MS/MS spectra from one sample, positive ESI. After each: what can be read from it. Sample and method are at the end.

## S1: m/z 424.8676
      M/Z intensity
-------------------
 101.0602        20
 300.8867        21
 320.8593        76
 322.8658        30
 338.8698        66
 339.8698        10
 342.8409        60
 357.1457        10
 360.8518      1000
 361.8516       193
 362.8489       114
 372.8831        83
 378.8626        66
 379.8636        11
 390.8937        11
Likely inorganic or metal-containing ion. Estimated probability 0.80. It comes off at 23.1 min.

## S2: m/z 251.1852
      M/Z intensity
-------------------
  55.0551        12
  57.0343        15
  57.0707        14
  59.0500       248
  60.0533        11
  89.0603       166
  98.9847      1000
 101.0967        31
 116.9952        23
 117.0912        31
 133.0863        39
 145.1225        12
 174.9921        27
Ion formula C12H27O5+; adduct and structure open. Much of the strong signal is not assigned to this ion. It comes off at 23.1 min.

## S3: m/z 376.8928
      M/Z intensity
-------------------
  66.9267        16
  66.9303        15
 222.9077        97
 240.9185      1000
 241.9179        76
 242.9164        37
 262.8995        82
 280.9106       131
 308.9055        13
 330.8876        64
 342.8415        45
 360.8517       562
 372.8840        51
Likely inorganic or metal-containing ion. Estimated probability 0.80. It comes off at 23.0 min.

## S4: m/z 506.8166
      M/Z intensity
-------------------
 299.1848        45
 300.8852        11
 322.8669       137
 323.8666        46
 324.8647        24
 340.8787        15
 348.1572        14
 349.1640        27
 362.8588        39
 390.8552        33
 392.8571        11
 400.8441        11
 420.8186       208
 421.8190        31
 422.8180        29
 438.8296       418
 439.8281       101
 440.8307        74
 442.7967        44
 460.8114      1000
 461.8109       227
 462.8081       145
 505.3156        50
Likely inorganic or metal-containing ion. Estimated probability 0.80. It comes off at 23.1 min.

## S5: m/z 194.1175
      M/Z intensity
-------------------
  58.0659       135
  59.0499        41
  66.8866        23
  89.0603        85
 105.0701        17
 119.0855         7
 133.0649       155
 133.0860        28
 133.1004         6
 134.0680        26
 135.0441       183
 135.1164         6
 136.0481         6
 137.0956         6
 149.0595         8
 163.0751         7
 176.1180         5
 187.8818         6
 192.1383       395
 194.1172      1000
Likely formula C11H15NO2 ([M+H]+, ion C11H16NO2+). Estimated probability 0.81. It comes off at 23.0 min.
Peak formulas, by exact mass: 58.0659 C3H8N+; 59.0499 C3H7O+; 105.0701 C8H9+ (C3H7NO2 lost); 133.0649 C9H9O+ (C2H7NO lost); 135.0441 C8H7O2+ (C3H9N lost); 194.1172 C11H16NO2+ precursor
Structure candidates for C11H15NO2 [M+H]+, most likely first: 3,4-Methylenedioxy-N-methylamphetamine (MDMA), CNC(C)Cc1ccc2c(c1)OCO2 (44%); 1,3-Benzodioxolylbutanamine, CCC(N)Cc1ccc2c(c1)OCO2 (6%); none of these (50%)

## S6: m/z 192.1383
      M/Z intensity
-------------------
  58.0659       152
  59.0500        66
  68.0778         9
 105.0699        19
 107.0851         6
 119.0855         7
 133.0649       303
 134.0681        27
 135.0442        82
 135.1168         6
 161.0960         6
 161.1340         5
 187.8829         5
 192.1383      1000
Likely formula C12H17NO ([M+H]+, ion C12H18NO+). Estimated probability 0.75. It comes off at 23.0 min.
Peak formulas, by exact mass: 58.0659 C3H8N+; 59.0500 C3H7O+; 105.0699 C8H9+ (C4H9NO lost); 133.0649 C9H9O+ (C3H9N lost); 192.1383 C12H18NO+ precursor

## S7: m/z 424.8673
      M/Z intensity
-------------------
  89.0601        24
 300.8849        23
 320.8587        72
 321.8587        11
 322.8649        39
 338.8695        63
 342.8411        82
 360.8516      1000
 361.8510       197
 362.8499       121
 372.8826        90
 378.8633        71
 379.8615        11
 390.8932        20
Likely inorganic or metal-containing ion. Estimated probability 0.80. It comes off at 22.9 min.

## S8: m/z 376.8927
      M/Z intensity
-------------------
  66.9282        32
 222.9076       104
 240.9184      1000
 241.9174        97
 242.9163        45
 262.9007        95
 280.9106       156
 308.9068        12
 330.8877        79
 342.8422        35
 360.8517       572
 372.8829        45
Likely inorganic or metal-containing ion. Estimated probability 0.80. It comes off at 22.8 min.

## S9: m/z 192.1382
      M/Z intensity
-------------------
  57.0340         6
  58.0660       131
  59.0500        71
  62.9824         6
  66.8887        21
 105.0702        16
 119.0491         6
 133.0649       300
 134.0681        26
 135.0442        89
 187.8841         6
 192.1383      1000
Likely formula C12H17NO ([M+H]+, ion C12H18NO+). Estimated probability 0.75. It comes off at 22.7 min.
Peak formulas, by exact mass: 58.0660 C3H8N+; 59.0500 C3H7O+; 105.0702 C8H9+ (C4H9NO lost); 133.0649 C9H9O+ (C3H9N lost); 192.1383 C12H18NO+ precursor

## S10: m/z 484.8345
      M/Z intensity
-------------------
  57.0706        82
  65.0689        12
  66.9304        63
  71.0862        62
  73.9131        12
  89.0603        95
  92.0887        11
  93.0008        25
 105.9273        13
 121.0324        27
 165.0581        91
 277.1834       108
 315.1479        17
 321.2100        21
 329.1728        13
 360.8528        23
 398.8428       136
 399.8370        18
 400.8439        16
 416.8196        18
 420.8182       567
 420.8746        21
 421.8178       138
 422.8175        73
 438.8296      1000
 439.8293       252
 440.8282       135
Likely inorganic or metal-containing ion. Estimated probability 0.80. It comes off at 22.8 min.

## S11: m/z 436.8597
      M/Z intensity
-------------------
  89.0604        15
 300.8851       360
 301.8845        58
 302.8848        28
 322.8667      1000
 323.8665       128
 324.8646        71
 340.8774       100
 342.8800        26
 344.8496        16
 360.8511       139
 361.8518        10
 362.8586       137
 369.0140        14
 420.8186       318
Likely inorganic or metal-containing ion. Estimated probability 0.80. It comes off at 23.1 min.

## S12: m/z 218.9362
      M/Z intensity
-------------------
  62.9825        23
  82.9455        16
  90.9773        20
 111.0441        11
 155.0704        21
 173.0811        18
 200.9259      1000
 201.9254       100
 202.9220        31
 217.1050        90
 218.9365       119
Likely inorganic or metal-containing ion. Estimated probability 0.80. It comes off at 22.9 min.

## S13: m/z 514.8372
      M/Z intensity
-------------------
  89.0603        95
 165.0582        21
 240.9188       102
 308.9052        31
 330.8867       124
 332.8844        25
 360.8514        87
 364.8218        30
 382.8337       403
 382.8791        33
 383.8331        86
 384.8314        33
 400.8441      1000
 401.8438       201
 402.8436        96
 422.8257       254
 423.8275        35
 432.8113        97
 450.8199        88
Likely inorganic or metal-containing ion. Estimated probability 0.80. It comes off at 22.7 min.

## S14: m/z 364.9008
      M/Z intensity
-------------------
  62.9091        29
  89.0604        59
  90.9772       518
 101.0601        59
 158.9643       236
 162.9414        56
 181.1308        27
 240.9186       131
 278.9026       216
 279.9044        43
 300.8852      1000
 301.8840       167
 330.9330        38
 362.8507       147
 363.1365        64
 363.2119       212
Likely inorganic or metal-containing ion. Estimated probability 0.80. It comes off at 23.0 min.

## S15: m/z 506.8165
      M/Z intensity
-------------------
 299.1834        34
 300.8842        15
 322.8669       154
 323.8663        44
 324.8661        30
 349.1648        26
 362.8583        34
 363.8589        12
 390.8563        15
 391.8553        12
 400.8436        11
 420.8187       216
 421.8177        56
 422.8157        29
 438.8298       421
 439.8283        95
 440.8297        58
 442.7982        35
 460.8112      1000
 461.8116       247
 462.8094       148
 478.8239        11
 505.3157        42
Likely inorganic or metal-containing ion. Estimated probability 0.80. It comes off at 22.8 min.

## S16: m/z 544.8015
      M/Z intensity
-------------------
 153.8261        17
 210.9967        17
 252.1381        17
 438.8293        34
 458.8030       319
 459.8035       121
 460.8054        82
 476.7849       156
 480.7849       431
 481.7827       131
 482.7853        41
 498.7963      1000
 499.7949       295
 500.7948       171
Likely inorganic or metal-containing ion. Estimated probability 0.80. It comes off at 22.7 min.

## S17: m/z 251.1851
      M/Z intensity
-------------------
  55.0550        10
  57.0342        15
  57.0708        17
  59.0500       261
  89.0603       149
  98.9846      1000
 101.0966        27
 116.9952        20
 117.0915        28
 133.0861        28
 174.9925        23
Ion formula C12H27O5+; adduct and structure open. Much of the strong signal is not assigned to this ion. It comes off at 22.9 min.

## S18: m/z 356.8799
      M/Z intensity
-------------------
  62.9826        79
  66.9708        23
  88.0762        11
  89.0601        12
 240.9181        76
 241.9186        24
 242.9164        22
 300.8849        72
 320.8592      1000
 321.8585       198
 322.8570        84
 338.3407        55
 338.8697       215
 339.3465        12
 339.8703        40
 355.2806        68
Likely inorganic or metal-containing ion. Estimated probability 0.80. It comes off at 22.8 min.

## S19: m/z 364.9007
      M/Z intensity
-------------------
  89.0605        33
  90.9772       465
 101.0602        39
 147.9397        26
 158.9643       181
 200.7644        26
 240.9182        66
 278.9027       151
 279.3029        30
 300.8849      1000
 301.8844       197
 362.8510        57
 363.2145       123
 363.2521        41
Likely inorganic or metal-containing ion. Estimated probability 0.80. It comes off at 22.8 min.

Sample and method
Species: Thalassiosira weissflogii
MS platform: Q Exactive Plus
Material: mannose-rich polymer (slime)
Treatment: hydrogen peroxide hydrolysis (3% H2O2, 50 C, 8 h)
Project: Cut slime Mannose partlial hydrolysis 1-10dilution LC-MS HILIC Orbitrap pos+neg MSMStop5
MassIVE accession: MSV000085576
